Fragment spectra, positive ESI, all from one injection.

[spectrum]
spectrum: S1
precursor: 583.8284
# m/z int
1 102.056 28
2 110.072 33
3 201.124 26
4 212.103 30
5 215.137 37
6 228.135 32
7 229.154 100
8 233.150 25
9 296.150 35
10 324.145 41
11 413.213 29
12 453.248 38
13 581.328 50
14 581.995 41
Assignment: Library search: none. No formula scored well. RT 4.0 min.

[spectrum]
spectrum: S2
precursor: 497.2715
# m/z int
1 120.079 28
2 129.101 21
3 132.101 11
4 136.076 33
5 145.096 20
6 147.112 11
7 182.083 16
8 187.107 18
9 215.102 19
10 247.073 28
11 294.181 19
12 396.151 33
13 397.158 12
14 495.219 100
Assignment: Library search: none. No formula scored well. Fragments with one fitting formula: 145.096 C6H13N2O2+, 136.076 C8H10NO+. Often a marker: 136.076 (tyrosine immonium); isomers are possible. RT 4.0 min.

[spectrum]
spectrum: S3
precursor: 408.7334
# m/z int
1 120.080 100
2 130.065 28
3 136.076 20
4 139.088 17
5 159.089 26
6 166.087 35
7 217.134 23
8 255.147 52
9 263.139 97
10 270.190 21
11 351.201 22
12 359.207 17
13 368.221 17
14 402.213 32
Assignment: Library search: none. No formula scored well. Fragments with one fitting formula: 130.065 C9H8N+, 120.080 C8H10N+. Often a marker: 130.065 (indole methylene), 120.080 (phenylalanine immonium); isomers are possible. RT 4.1 min.

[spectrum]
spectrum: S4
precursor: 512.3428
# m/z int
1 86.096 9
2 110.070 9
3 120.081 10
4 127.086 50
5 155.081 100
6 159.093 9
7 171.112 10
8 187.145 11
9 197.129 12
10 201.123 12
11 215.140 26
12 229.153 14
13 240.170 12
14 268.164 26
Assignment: Likely formula C25H45N5O6 ([M+H]+, ion C25H46N5O6+). Estimated probability 0.72. RT 4.2 min.
Annotated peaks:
86.096 C5H12N+
110.070 C5H8N3+
120.081 C8H10N+
127.086 C6H11N2O+
155.081 C7H11N2O2+
171.112 C8H15N2O2+
197.129 C10H17N2O2+
201.123 C9H17N2O3+
240.170 C12H22N3O2+

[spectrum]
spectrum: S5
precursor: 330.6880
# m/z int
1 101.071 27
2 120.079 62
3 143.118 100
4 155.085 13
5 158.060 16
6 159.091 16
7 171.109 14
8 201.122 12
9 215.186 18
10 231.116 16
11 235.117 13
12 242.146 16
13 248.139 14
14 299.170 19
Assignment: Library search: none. No formula scored well. Fragments with one fitting formula: 101.071 C4H9N2O+. RT 4.2 min.

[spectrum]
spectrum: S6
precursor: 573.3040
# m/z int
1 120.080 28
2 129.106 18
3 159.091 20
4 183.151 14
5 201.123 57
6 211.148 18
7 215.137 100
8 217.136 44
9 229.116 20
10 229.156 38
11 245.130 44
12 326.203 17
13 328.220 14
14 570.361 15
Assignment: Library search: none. No formula scored well. Fragments with one fitting formula: 159.091 C10H11N2+, 120.080 C8H10N+. Often a marker: 159.091 (tryptophan immonium), 120.080 (phenylalanine immonium); isomers are possible. RT 4.2 min.

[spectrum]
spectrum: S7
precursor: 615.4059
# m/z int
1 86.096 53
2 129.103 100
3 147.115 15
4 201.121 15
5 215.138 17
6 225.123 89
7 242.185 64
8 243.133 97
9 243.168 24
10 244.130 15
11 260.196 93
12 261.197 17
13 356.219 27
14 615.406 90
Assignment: Likely formula C29H54N6O8 ([M+H]+, ion C29H55N6O8+). Likely class: Carboxylic acids and derivatives. Estimated probability 0.93. RT 4.2 min.
Annotated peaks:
86.096 C5H12N+
215.138 C10H19N2O3+
225.123 C11H17N2O3+
243.133 C11H19N2O4+
244.130 C10H18N3O4+
260.196 C12H26N3O3+
356.219 C19H32O6+•
615.406 precursor

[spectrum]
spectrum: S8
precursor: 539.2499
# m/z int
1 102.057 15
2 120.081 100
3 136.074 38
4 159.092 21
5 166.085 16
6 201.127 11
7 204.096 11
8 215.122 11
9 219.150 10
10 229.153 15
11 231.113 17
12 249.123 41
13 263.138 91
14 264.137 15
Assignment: Best ion formula, uncertain: C28H35N4O7+. A better scan would help confirm this. Estimated probability 0.78. RT 4.2 min.
Annotated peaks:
120.081 C8H10N+
159.092 C10H11N2+
166.085 C7H10N4O+•
201.127 C14H17O+
231.113 C13H15N2O2+
249.123 C13H17N2O3+
263.138 C14H19N2O3+
264.137 C18H18NO+

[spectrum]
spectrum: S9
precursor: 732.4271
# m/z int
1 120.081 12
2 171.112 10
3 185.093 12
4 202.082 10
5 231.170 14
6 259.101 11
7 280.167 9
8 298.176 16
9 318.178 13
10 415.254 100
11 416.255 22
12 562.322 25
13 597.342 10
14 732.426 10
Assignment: Likely formula C36H57N7O9 ([M+H]+, ion C36H58N7O9+). Estimated probability 0.89. RT 4.3 min.
Annotated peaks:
120.081 C8H10N+
171.112 C8H15N2O2+
202.082 C7H12N3O4+
231.170 C11H23N2O3+
259.101 C8H19O9+
415.254 C19H35N4O6+
562.322 C28H44N5O7+
732.426 precursor

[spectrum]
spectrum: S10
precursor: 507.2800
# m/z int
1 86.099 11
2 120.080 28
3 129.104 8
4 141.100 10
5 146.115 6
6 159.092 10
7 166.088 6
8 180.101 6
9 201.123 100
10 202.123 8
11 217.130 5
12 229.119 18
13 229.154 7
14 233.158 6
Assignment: Likely formula C25H38N4O7 ([M+H]+, ion C25H39N4O7+). Estimated probability 0.83. RT 4.3 min.
Annotated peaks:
120.080 C8H10N+
159.092 C10H11N2+
180.101 C10H14NO2+
201.123 C9H17N2O3+
229.154 C11H21N2O3+
Ranked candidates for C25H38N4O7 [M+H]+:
CC(C)CC(NC(=O)C(NC(=O)C(N)CCC(=O)O)C(C)C)C(=O)NC(Cc1ccccc1)C(=O)O: 0.14
CCC(C)C(NC(=O)C(NC(=O)C(N)CCC(=O)O)C(C)C)C(=O)NC(Cc1ccccc1)C(=O)O (in silico): 0.03
not listed: 0.83

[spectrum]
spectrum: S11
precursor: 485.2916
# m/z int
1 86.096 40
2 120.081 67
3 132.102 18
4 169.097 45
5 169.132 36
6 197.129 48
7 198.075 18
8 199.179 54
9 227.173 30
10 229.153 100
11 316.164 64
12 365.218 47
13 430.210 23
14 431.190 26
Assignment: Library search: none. No formula scored well. Fragments with one fitting formula: 169.097 C8H13N2O2+, 132.102 C6H14NO2+, 120.081 C8H10N+, 86.096 C5H12N+. Often a marker: 120.081 (phenylalanine immonium), 86.096 (leucine or isoleucine immonium); isomers are possible. RT 4.5 min.

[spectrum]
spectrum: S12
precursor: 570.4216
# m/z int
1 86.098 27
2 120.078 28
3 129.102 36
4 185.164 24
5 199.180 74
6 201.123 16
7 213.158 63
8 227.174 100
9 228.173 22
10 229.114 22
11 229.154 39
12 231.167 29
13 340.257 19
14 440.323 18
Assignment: Best ion formula, uncertain: C29H56N5O6+. Estimated probability 0.59. RT 4.6 min.
Annotated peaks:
129.102 C6H13N2O+
185.164 C10H21N2O+
199.180 C11H23N2O+
201.123 C9H17N2O3+
227.174 C12H23N2O2+
229.114 C5H17N4O6+
229.154 C11H21N2O3+
340.257 C18H34N3O3+
440.323 C22H42N5O4+

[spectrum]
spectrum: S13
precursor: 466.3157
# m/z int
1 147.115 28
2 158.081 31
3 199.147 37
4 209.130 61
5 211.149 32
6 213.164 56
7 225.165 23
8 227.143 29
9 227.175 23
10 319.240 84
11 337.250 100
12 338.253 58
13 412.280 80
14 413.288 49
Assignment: Likely glycocholic acid, CC(CCC(=O)NCC(=O)O)C1CCC2C3C(O)CC4CC(O)CCC4(C)C3CC(O)C12C (C26H43NO6, [M+H]+). RT 5.1 min.

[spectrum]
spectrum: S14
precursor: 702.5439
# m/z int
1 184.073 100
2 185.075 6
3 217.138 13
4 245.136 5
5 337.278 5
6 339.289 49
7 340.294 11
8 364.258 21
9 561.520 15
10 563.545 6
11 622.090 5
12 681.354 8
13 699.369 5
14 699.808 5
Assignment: Composition C39H77NO7P+; not identified further. Likely class: Glycerophospholipids. A better scan would help confirm this. Estimated probability 0.94. RT 5.7 min.
Annotated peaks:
184.073 C5H15NO4P+
339.289 C21H39O3+

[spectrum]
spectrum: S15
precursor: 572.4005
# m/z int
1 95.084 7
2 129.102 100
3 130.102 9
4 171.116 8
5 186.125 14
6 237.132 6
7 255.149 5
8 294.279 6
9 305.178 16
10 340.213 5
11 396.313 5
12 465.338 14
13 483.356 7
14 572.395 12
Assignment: Best ion formula, uncertain: C28H54N5O7+. A better scan would help confirm this. Estimated probability 0.73. RT 5.8 min.
Annotated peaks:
129.102 C6H13N2O+
171.116 C13H15+
255.149 C16H19N2O+
294.279 C19H36NO+
305.178 C21H23NO+•
572.395 precursor

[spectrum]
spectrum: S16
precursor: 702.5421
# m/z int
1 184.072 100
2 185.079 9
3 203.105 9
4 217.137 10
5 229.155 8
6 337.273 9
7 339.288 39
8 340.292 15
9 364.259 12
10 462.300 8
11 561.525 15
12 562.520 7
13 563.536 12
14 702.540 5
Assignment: Best ion formula, uncertain: C39H77NO7P+. Likely class: Glycerophospholipids. Estimated probability 0.83. RT 5.8 min.
Annotated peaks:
184.072 C9H12O4+•
203.105 C13H15O2+
337.273 C21H37O3+
339.288 C21H39O3+
364.259 C18H39NO4P+
561.525 C37H69O3+
562.520 C36H68NO3+
702.540 precursor

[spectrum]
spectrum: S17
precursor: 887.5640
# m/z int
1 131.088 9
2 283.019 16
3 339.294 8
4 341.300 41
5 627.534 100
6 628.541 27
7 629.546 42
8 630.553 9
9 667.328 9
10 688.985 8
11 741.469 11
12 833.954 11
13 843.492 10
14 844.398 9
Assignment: Likely formula C47H83O13P ([M+H]+, ion C47H84O13P+). Likely class: Glycerophospholipids. Estimated probability 0.78. RT 6.0 min.
Annotated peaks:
627.534 C41H71O4+
628.541 C41H72O4+•
741.469 C40H70O10P+

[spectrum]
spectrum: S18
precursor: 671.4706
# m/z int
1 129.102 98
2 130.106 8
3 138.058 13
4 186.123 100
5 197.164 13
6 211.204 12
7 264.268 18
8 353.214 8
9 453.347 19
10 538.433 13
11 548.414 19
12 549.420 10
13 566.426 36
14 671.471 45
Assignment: Likely formula C33H62N6O8 ([M+H]+, ion C33H63N6O8+). Estimated probability 0.77. RT 6.0 min.
Annotated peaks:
129.102 C6H13N2O+
186.123 C8H16N3O2+
197.164 C11H21N2O+
264.268 C18H34N+
353.214 C12H29N6O6+
549.420 C27H57N4O7+
566.426 C30H56N5O5+
671.471 precursor

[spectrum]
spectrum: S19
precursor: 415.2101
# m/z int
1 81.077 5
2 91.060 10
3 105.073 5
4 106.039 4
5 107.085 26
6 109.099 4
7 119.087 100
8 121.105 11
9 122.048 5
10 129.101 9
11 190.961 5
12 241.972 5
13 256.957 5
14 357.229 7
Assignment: Composition C24H31O6+; not identified further. RT 6.0 min.

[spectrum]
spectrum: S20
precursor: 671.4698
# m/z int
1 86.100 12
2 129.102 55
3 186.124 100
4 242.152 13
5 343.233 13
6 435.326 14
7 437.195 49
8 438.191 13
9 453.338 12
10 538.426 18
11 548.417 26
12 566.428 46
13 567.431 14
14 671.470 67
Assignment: Likely formula C33H62N6O8 ([M+H]+, ion C33H63N6O8+). A better scan would help confirm this. Estimated probability 0.76. RT 6.1 min.
Annotated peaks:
129.102 C6H13N2O+
186.124 C8H16N3O2+
343.233 C16H31N4O4+
453.338 C19H45N6O6+
671.470 precursor

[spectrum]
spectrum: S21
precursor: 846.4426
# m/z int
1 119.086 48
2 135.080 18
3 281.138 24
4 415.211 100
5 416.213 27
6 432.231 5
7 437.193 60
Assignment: Best ion formula, uncertain: C48H64NO12+. This ion alone may not settle the call. Estimated probability 0.70. RT 6.1 min.
Annotated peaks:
119.086 C9H11+
135.080 C9H11O+
281.138 C15H21O5+
415.211 C24H31O6+
432.231 C31H30NO+

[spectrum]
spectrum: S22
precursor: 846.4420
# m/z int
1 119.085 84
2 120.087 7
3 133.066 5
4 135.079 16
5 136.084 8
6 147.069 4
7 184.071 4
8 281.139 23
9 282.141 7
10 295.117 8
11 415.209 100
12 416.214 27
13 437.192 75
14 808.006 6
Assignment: Tentatively Austinoneol, C=C1C2(C)CC3=C(C)C4(C=CC(=O)OC4(C)C)CCC3(C)C1(C(=O)OC)C(=O)C2O or a related isomer (C24H30O6, [2M+NH4]+). This ion alone may not settle the call. Estimated probability 0.51. RT 6.1 min.
Annotated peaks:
119.085 C9H11+
281.139 C15H21O5+
295.117 C15H19O6+
415.209 C24H31O6+

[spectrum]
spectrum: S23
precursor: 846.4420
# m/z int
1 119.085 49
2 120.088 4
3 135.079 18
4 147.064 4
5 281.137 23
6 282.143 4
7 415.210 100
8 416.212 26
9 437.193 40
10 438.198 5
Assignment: Best ion formula, uncertain: C48H64NO12+. This ion alone may not settle the call. Estimated probability 0.66. RT 6.2 min.
Annotated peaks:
119.085 C9H11+
135.079 C9H11O+
147.064 C6H11O4+
281.137 C15H21O5+
415.210 C24H31O6+
437.193 C26H29O6+

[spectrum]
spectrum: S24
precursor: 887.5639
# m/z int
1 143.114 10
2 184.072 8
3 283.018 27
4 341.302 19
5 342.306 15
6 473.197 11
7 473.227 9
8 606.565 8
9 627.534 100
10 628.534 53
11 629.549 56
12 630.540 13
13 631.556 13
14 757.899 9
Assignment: Probably PI 38:4, C47H83O13P, as [M+H]+. Estimated probability 0.75. RT 6.2 min.
Annotated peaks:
627.534 C41H71O4+
629.549 C41H73O4+

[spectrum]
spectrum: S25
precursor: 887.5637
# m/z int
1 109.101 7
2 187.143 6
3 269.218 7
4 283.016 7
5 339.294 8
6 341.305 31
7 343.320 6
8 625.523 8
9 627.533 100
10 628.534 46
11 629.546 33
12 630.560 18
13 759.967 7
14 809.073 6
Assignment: Probably PI 38:4, C47H83O13P, as [M+H]+. Estimated probability 0.77. RT 6.3 min.
Annotated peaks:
109.101 C8H13+
283.016 C15H8O4P+
341.305 C21H41O3+
343.320 C21H43O3+
627.533 C41H71O4+

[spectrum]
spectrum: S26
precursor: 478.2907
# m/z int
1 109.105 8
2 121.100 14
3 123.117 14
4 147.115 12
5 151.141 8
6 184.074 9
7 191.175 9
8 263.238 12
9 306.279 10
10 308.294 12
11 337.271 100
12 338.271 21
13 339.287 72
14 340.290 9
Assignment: Composition C23H45NO7P+; not identified further. RT 6.3 min.

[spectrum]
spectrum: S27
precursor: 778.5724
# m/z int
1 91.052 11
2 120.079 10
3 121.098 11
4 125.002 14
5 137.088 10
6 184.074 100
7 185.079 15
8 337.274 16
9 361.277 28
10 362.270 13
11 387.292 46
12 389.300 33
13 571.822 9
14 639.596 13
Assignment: Best ion formula, uncertain: C45H81NO7P+. RT 6.4 min.

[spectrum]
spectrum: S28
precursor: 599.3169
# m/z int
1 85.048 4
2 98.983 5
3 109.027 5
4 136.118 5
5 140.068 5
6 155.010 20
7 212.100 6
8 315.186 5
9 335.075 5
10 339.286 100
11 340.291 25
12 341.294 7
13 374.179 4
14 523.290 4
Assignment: Best ion formula, uncertain: C27H52O12P+. A better scan would help confirm this. RT 6.6 min.

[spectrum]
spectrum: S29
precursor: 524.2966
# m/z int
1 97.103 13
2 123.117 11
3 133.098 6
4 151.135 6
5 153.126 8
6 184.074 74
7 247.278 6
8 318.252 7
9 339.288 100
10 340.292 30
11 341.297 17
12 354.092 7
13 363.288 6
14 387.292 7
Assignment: Likely formula C24H46NO9P ([M+H]+, ion C24H47NO9P+). Likely class: Glycerophospholipids. Estimated probability 0.83. RT 6.6 min.
Annotated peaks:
123.117 C9H15+
184.074 C5H15NO4P+
339.288 C21H39O3+
363.288 C23H39O3+

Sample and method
Source: Homo sapiens
MS platform: maXis
Sample: clinical group: cystic fibrosis; extract: ethyl acetate and methanol; method: Bruker maXis Impact II, C18 reversed-phase LC-MS/MS; material: sputum
Study: Longitudinal CF Sputum Samples
